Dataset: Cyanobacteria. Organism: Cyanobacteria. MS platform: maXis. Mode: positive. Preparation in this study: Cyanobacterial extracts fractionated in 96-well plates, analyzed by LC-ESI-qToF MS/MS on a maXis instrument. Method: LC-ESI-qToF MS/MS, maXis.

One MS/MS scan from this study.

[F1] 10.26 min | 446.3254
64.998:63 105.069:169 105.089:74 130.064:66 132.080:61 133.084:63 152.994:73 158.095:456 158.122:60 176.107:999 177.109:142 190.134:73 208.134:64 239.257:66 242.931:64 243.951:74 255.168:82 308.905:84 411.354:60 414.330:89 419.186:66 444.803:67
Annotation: Ion formula probably C27H44NO4+. Confidence 0.68.
Assigned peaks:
m/z 208.134 C12H18NO2+
m/z 176.107 C11H14NO+
m/z 158.095 C11H12N+
m/z 132.080 C9H10N+
m/z 130.064 C9H8N+
m/z 105.069 C8H9+
